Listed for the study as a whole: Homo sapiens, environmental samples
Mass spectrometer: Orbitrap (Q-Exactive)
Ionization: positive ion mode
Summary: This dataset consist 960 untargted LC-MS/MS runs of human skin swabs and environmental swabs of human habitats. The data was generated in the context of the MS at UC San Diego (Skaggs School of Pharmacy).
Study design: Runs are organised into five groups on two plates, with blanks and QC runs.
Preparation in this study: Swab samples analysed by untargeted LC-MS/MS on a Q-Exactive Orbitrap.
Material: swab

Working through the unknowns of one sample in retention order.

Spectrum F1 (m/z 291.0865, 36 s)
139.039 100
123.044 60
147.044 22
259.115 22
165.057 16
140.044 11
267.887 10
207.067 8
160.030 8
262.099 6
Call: Likely epicatechin, Oc1cc(O)c2c(c1)OC(c1ccc(O)c(O)c1)C(O)C2 (C15H14O6, [M+H]+). Likely class: Flavonoids. Confidence 0.79.
Possible structures for C15H14O6 [M+H]+ (probability): epicatechin, Oc1cc(O)c2c(c1)OC(c1ccc(O)c(O)c1)C(O)C2 (0.79) | Oc1cc(O)c(CC2OC2c2ccc(O)c(O)c2)c(O)c1 (0.03) | other (0.18)
Fragment ions: 147.044 C9H7O2+ | 139.039 C7H7O3+ | 123.044 C7H7O2+

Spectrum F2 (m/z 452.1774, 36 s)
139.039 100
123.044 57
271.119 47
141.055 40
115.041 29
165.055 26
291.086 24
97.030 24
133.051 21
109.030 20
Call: Likely formula C18H26O12 ([M+NH4]+, ion C18H30NO12+). Confidence 0.82.
Fragment ions: 291.086 C15H15O6+ | 271.119 C13H19O6+ | 165.055 C9H9O3+ | 141.055 C7H9O3+ | 139.039 C7H7O3+ | 123.044 C7H7O2+

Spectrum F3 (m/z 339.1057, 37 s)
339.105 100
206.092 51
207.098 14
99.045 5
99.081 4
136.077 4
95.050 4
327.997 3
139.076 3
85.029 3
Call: [M+Na]+ of C14H20O8; a weak lead is vanilloloside, COc1cc(CO)ccc1OC1OC(CO)C(O)C(O)C1O or something close to it. Confidence 0.63.
Possible structures for C14H20O8 [M+Na]+ (probability): vanilloloside, COc1cc(CO)ccc1OC1OC(CO)C(O)C(O)C1O (0.34) | 3,4-Dimethoxyphenyl beta-D-glucoside, COc1ccc(OC2OC(CO)C(O)C(O)C2O)cc1OC (0.05) | taxicatin, COc1cc(OC)cc(OC2OC(CO)C(O)C(O)C2O)c1 (0.04) | other (0.57)
Fragment ions: 339.105 C14H20NaO8+ (precursor) | 139.076 C8H11O2+ | 99.081 C6H11O+ | 99.045 C5H7O2+ | 95.050 C6H7O+ | 85.029 C4H5O2+

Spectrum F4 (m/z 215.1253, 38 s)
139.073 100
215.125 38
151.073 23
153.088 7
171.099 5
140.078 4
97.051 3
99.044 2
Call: [M+H]+ of C7H14N6O2; a weak lead is 2-N,4-N-bis(methoxymethyl)-1,3,5-triazine-2,4,6-triamine, COCNc1nc(N)nc(NCOC)n1 or something close to it. Confidence 0.51.
Possible structures for C7H14N6O2 [M+H]+ (probability): 2-N,2-N-bis(methoxymethyl)-1,3,5-triazine-2,4,6-triamine, COCN(COC)c1nc(N)nc(N)n1 (0.30) | 2-N,4-N-bis(methoxymethyl)-1,3,5-triazine-2,4,6-triamine, COCNc1nc(N)nc(NCOC)n1 (0.30) | other (0.40)

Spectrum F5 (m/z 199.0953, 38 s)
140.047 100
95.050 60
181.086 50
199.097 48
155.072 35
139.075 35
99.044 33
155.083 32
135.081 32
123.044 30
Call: Likely formula C10H14O4 ([M+H]+, ion C10H15O4+). A better scan would help confirm this. Confidence 0.84.
Fragment ions: 199.097 C10H15O4+ (precursor) | 181.086 C10H13O3+ | 140.047 C7H8O3+• | 139.075 C8H11O2+ | 135.081 C9H11O+ | 123.044 C7H7O2+ | 99.044 C5H7O2+ | 95.050 C6H7O+

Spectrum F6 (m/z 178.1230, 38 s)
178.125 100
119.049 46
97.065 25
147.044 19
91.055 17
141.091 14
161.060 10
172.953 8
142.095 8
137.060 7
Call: Neutral losses: C3H9N to 119.049. Small ions: 97.065 C6H9O+, 91.055 C7H7+.

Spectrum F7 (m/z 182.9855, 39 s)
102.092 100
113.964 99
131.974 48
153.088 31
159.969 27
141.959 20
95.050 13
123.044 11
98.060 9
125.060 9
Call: Probably not a sample metabolite as such: iron adduct ion, FeC5H7N2O2+. Confidence 0.70.

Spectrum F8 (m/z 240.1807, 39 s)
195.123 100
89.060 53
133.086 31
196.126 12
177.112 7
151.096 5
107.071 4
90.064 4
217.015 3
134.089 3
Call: Likely 3,6,9,12-Tetraoxatetradecan-1-ol, CCOCCOCCOCCOCCO (C10H22O5, [M+NH4]+). Likely class: Organooxygen compounds. Confidence 0.73.
Possible structures for C10H22O5 [M+NH4]+ (probability): 3,6,9,12-Tetraoxatetradecan-1-ol, CCOCCOCCOCCOCCO (0.73) | other (0.27)
Fragment ions: 195.123 C8H19O5+ | 177.112 C8H17O4+ | 151.096 C6H15O4+ from *OCCOCCOCCO | 107.071 C4H11O3+ from *OCCOCCO | 89.060 C4H9O2+

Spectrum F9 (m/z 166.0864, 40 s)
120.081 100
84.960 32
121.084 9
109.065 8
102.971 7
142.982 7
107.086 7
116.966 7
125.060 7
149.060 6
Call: Likely Phenylalanine, NC(Cc1ccccc1)C(=O)O (C9H11NO2, [M+H]+). Confidence 0.79.
Possible structures for C9H11NO2 [M+H]+ (probability): Phenylalanine, NC(Cc1ccccc1)C(=O)O (0.79) | other (0.21)
Fragment ions: 149.060 C9H9O2+ | 125.060 C7H9O2+ | 120.081 C8H10N+ phenylalanine immonium | 109.065 C7H9O+ | 107.086 C8H11+

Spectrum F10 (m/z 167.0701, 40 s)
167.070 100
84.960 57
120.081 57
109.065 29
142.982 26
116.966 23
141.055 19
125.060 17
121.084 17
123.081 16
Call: Neutral losses: C2H2O to 125.060, CO2 to 123.081. Small ions: 141.055 C7H9O3+, 125.060 C7H9O2+, 123.081 C8H11O+, 109.065 C7H9O+.

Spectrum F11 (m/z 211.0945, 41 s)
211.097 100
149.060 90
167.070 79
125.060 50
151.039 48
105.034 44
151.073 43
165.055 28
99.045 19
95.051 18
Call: Neutral losses: C2H4O2 to 151.073. Small ions: 99.045 C5H7O2+.

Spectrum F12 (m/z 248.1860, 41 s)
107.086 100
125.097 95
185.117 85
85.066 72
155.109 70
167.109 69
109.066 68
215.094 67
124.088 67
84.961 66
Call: Tentative composition C12H26NO4+. A better scan would help confirm this.

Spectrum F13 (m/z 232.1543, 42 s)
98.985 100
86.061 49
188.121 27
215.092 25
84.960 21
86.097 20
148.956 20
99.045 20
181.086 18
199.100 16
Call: The ion is C11H22NO4+. A better scan would help confirm this. Much of the strong signal is not assigned to this ion.

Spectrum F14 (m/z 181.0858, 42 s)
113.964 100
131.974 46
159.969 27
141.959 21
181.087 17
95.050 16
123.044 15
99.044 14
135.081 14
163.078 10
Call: Tentative composition C10H13O3+. Much of the strong signal is not assigned to this ion.

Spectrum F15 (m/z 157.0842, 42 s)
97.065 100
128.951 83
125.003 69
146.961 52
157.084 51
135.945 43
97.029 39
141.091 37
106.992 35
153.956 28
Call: Tentative composition C6H14NaO3+. This spectrum alone may not be enough to confirm it. Much of the strong signal is not assigned to this ion.

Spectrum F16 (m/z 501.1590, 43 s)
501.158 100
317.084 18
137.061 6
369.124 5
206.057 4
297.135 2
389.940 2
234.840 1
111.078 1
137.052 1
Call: Tentative composition C20H30NaO13+. Confidence 0.62.
Possible structures for C20H30O13 [M+Na]+ (probability): Kelampayoside A, COc1cc(OC2OC(COC3OCC(O)(CO)C3O)C(O)C(O)C2O)cc(OC)c1OC (0.19) | other (0.81)
Fragment ions: 501.158 C20H30NaO13+ (precursor) | 317.084 C11H18NaO9+ | 297.135 C15H21O6+ | 206.057 C11H10O4+• | 111.078 C5H12NaO+

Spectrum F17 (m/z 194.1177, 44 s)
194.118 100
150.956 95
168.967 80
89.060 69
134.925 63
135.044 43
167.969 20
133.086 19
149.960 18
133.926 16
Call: Tentative composition C11H16NO2+. Much of the strong signal is not assigned to this ion.

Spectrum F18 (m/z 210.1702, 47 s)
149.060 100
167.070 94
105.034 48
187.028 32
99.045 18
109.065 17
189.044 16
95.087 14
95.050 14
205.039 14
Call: No confident match or formula.

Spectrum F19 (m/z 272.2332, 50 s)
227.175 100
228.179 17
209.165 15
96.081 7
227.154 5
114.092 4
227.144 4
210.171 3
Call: Neutral losses: C2H7N to 227.175. Small ions: 96.081 C6H10N+. Ranked ion formulas (unconfirmed): C14H30N3O2+ 0.45.

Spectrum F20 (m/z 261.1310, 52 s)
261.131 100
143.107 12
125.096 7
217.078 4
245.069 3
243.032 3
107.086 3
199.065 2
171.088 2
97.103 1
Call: [M+Na]+ of C10H22O6; a weak lead is pentaethylene glycol, OCCOCCOCCOCCOCCO or something close to it. Another ion of the same compound would help confirm this. Confidence 0.53.
Fragment ions: 261.131 C10H22NaO6+ (precursor) | 143.107 C8H15O2+ | 125.096 C8H13O+ | 107.086 C8H11+

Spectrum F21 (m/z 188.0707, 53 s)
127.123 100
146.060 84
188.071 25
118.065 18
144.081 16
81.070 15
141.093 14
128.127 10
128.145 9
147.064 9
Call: The ion is C11H10NO2+.

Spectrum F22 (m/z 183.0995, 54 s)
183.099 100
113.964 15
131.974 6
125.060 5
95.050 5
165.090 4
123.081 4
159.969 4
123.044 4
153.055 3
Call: Neutral losses: H2O to 165.090. Small ions: 125.060 C7H9O2+, 123.044 C7H7O2+.

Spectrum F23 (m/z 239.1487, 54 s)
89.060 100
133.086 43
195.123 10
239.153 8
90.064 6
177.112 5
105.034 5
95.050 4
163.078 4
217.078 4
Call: Likely pentaethylene glycol, OCCOCCOCCOCCOCCO (C10H22O6, [M+H]+). Likely class: Organooxygen compounds. Confidence 0.77.
Possible structures for C10H22O6 [M+H]+ (probability): pentaethylene glycol, OCCOCCOCCOCCOCCO (0.77) | other (0.23)
Fragment ions: 195.123 C8H19O5+ | 177.112 C8H17O4+ from *CCOCCOCCOCCO | 133.086 C6H13O3+ from *CCOCCOCCO | 105.034 C7H5O+ | 95.050 C6H7O+ | 89.060 C4H9O2+ from *CCOCCO

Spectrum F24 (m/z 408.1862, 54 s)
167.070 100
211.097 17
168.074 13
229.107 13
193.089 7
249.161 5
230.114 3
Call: [M+NH4]+ of C17H26O10; a weak lead is COc1cc(CC(O)CO)cc(OC)c1OC1OC(CO)C(O)C(O)C1O or something close to it. Confidence 0.53.
Possible structures for C17H26O10 [M+NH4]+ (probability): COc1cc(CC(O)CO)cc(OC)c1OC1OC(CO)C(O)C(O)C1O (0.53) | Todatriol glucoside, COc1cc(CC(O)COC2OC(CO)C(O)C(O)C2O)cc(O)c1OC (0.10) | COc1cc(CC(O)COC2OC(CO)C(O)C(O)C2O)cc(OC)c1O (0.06) | other (0.31)
Fragment ions: 229.107 C11H17O5+ | 211.097 C11H15O4+ | 167.070 C9H11O3+

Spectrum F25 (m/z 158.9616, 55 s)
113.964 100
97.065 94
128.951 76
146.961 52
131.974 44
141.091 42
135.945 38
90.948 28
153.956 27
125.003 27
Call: Reads as inorganic or metal-containing ion. Confidence 0.80.

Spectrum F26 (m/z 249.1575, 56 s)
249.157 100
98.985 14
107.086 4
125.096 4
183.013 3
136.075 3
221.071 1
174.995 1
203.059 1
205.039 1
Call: The ion is C12H22N2NaO2+. A better scan would help confirm this. Confidence 0.97.
Possible structures for C6H11NO [2M+Na]+ (probability): N-Formylpiperidine, O=CN1CCCCC1 (0.09) | 3-(2-methylpropyl)aziridin-2-one, CC(C)CC1NC1=O (0.03) | other (0.88)
Fragment ions: 249.157 C12H22N2NaO2+ (precursor) | 136.075 C8H10NO+ | 125.096 C8H13O+ | 107.086 C8H11+

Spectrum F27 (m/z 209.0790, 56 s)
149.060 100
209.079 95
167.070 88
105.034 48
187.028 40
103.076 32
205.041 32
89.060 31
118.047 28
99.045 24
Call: Likely formula C9H14O4 ([M+Na]+, ion C9H14NaO4+). A better scan would help confirm this. Confidence 0.75.
Fragment ions: 209.079 C9H14NaO4+ (precursor) | 167.070 C9H11O3+ | 149.060 C9H9O2+ | 105.034 C7H5O+ | 103.076 C5H11O2+ | 99.045 C5H7O2+ | 89.060 C4H9O2+

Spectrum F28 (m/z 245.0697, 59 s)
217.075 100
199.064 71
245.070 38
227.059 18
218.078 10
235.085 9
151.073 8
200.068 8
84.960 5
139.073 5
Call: Reads as metal adduct ion. Confidence 0.85.

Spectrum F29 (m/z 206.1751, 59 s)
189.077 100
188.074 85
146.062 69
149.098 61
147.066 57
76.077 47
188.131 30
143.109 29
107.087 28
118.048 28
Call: Tentative composition C10H24NO3+. Much of the strong signal is not assigned to this ion.

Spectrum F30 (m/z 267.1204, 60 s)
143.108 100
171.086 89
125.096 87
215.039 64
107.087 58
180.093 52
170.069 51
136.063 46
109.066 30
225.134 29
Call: Small ions: 125.096 C8H13O+, 109.066 C7H9O+.
